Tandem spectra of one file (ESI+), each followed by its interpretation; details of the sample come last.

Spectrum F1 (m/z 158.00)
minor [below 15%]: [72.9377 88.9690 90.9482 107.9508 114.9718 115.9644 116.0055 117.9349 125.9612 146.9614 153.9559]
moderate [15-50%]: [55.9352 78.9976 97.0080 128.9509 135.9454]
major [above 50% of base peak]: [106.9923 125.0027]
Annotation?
Reads as inorganic or metal-containing ion. Observed at 1.9 min.

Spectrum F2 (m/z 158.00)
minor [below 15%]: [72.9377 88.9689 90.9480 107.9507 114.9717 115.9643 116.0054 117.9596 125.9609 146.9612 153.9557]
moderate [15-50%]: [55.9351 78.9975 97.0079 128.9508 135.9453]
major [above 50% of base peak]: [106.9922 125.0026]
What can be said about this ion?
Reads as inorganic or metal-containing ion. Observed at 2.5 min.

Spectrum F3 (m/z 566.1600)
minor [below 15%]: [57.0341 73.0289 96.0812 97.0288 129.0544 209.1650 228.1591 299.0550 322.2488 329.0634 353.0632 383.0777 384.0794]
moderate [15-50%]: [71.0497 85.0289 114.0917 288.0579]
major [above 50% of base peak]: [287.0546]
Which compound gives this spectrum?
Ion C26H29O14+, likely [M+H]+ of C26H28O14; structure open. What was isolated is the M+1 isotope of that ion. Observed at 2.2 min.

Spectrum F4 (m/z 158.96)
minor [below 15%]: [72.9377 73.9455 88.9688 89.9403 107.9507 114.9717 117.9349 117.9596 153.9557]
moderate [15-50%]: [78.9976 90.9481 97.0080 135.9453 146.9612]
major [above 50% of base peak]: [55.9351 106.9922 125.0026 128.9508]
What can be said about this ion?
Reads as inorganic or metal-containing ion. Observed at 2.3 min.

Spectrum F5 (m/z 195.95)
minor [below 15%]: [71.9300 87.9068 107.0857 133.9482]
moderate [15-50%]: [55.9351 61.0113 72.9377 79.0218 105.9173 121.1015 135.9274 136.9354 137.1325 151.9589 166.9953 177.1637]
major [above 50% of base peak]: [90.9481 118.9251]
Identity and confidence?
Reads as inorganic or metal-containing ion. Observed at 2.0 min.

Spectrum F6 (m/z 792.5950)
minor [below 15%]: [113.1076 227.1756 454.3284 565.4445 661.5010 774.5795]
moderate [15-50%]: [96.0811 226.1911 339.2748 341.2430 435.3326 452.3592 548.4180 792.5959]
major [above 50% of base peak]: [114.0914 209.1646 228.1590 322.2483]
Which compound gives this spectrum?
Low-mass fragments fit 114.0914 C6H12NO+, 113.1076 C6H13N2+, 96.0811 C6H10N+. Observed at 2.4 min.

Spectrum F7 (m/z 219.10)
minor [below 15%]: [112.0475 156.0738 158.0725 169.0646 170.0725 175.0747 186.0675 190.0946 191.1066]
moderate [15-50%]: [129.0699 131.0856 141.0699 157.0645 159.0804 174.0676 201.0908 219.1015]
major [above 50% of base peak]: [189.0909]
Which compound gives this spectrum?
Low-mass fragments fit 141.0699 C11H9+, 131.0856 C10H11+, 129.0699 C10H9+. Observed at 2.1 min.

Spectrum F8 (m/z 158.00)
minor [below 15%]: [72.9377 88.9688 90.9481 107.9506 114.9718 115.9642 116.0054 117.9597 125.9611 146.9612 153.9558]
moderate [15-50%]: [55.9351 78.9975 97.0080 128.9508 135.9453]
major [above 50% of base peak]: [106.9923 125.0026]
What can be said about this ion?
Reads as inorganic or metal-containing ion. Observed at 2.4 min.

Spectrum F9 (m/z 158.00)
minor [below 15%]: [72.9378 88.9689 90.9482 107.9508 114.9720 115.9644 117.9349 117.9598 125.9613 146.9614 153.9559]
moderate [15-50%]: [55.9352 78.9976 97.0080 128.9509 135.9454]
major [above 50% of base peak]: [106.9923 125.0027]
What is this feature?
Reads as inorganic or metal-containing ion. Observed at 2.2 min.

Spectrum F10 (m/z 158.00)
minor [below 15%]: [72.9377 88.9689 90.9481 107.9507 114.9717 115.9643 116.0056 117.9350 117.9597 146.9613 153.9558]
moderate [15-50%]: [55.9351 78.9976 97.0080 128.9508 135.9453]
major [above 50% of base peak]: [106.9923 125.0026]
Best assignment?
Reads as inorganic or metal-containing ion. Observed at 2.3 min.

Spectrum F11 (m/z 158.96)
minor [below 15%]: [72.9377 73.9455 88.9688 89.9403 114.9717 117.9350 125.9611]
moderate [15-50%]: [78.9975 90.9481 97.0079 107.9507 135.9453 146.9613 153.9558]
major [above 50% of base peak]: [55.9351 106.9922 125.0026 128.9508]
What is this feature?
Reads as inorganic or metal-containing ion. Observed at 2.0 min.

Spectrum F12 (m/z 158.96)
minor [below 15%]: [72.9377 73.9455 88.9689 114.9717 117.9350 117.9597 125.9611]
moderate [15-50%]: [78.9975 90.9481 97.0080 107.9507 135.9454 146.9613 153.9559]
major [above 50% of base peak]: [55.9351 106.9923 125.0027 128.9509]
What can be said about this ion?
Reads as inorganic or metal-containing ion. Observed at 2.0 min.

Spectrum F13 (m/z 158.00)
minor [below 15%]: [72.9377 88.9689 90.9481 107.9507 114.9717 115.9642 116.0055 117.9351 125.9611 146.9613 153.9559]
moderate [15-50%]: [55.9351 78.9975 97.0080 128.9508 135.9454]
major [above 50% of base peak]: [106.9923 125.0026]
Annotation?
Reads as inorganic or metal-containing ion. Observed at 2.0 min.

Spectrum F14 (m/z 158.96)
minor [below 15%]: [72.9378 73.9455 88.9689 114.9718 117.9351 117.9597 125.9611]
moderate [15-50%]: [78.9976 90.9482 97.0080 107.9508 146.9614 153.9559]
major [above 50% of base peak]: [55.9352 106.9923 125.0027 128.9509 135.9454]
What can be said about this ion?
Reads as inorganic or metal-containing ion. Observed at 2.2 min.

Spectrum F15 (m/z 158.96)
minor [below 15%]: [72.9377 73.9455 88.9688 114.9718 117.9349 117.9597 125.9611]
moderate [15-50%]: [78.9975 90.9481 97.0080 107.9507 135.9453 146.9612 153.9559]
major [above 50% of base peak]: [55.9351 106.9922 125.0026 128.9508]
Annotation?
Reads as inorganic or metal-containing ion. Observed at 2.2 min.

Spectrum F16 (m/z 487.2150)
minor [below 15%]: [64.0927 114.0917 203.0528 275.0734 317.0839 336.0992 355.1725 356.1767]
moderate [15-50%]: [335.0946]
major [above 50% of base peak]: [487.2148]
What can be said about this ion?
Not annotated. Observed at 2.1 min.

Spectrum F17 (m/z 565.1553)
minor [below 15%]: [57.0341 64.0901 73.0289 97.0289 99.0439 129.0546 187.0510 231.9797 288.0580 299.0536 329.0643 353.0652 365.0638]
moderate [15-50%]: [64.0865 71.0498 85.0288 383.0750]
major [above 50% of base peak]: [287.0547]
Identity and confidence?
Low-mass fragments fit 85.0288 C4H5O2+, 71.0498 C4H7O+. Observed at 2.2 min.

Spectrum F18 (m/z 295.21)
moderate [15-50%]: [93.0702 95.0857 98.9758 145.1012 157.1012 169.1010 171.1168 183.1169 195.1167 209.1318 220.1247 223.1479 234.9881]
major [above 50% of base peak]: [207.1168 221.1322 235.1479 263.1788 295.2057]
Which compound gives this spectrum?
Low-mass fragments fit 95.0857 C7H11+, 93.0702 C7H9+. Observed at 2.4 min.

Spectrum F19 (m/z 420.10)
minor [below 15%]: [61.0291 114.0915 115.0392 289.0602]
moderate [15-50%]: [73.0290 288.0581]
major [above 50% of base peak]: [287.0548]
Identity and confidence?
Ion formula C20H19O10+; adduct and structure open. Class: Flavonoids. What was isolated is the M+1 isotope of that ion. Observed at 2.2 min.

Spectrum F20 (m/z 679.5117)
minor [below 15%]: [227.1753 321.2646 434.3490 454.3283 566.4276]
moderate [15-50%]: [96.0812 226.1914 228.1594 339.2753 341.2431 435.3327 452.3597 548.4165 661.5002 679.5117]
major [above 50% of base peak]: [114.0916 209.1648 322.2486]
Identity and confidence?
Low-mass fragments fit 114.0916 C6H12NO+, 96.0812 C6H10N+. Observed at 2.3 min.

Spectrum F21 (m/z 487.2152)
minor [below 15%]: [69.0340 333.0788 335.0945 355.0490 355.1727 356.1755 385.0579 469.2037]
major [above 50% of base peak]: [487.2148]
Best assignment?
Low-mass fragments fit 69.0340 C4H5O+. Observed at 2.0 min.

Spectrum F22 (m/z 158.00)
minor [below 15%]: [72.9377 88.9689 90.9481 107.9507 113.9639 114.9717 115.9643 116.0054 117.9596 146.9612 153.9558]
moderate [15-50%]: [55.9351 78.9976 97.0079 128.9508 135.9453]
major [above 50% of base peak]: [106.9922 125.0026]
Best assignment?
Reads as inorganic or metal-containing ion. Observed at 2.2 min.

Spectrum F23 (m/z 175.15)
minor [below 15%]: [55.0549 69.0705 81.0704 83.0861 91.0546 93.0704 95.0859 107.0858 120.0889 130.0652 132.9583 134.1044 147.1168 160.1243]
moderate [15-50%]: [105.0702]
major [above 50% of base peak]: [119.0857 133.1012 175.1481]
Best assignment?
Low-mass fragments fit 147.1168 C11H15+, 119.0857 C9H11+, 105.0702 C8H9+. Observed at 2.0 min.

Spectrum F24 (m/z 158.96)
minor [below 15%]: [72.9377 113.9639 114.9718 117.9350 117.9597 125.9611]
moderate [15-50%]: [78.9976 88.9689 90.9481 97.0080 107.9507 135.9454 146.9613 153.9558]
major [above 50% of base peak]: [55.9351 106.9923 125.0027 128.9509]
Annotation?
Reads as inorganic or metal-containing ion. Observed at 2.3 min.

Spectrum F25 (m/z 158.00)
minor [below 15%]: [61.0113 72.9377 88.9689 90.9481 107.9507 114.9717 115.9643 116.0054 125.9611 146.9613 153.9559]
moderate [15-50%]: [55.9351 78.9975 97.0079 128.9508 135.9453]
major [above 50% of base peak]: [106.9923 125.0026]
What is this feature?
Reads as inorganic or metal-containing ion. Observed at 2.0 min.

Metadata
Source: Euphorbiaceae
Instrument: Q-Exactive Plus
Preparation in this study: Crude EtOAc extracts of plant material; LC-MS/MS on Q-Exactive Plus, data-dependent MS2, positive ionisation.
This injection: material: plant crude extract; extract: ethyl acetate; setting: New Caledonia; method: Q-Exactive Plus, ddMS2, positive mode
Study: New Caledonian Euphorbiaceae part2
